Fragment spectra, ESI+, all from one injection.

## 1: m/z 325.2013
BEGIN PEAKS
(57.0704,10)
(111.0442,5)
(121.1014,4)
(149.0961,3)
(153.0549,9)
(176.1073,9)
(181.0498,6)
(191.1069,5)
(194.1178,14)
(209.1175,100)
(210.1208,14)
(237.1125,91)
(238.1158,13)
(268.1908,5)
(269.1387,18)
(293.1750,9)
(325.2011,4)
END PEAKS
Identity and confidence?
Main product ions: 269.1387 C14H21O5+, 237.1125 C13H17O4+, 209.1175 C12H17O3+. Ion C18H29O5+, likely [M+H]+ of C18H28O5; structure open. RT = 5.0 min

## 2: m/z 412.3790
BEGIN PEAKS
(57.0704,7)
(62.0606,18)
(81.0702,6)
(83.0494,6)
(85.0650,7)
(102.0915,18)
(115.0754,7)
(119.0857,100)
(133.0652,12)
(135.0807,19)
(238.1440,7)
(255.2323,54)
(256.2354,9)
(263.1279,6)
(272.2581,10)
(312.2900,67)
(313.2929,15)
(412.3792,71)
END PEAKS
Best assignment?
Main product ions: 312.2900 C19H38NO2+, 255.2323 C16H31O2+, 119.0857 C9H11+. Ion C25H50NO3+, likely [M+H]+ of C25H49NO3; structure open. RT = 5.0 min.
Possible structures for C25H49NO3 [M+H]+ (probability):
  0.15 CCCCCCCCCCCCCC(=O)OCCN1C(C)(C)CC(O)CC1(C)C (in silico)
  0.85 none of these

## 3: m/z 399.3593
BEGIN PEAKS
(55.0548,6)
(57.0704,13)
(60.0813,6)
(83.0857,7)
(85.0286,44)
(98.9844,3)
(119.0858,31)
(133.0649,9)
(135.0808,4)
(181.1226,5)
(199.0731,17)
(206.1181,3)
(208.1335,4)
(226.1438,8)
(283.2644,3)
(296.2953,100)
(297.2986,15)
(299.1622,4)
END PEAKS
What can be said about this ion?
Peaks explained: 296.2953 C19H38NO+, 85.0286 C4H5O2+. Ion C23H47N2O3+, likely [M+H]+ of C23H46N2O3; structure open. RT = 5.0 min.
Possible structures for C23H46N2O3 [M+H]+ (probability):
  0.40 pendecamaine, CCCCCCCCCCCCCCCC(=O)NCCC[N+](C)(C)CC(=O)[O-]
  0.60 none of these

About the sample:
Organism: Mus musculus
MS platform: Q Exactive
Study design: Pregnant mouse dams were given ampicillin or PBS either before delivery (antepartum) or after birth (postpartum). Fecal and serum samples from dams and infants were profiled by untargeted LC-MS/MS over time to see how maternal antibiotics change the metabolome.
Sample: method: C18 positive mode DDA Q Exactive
Dataset: Maternal Infant Mouse Antibiotics
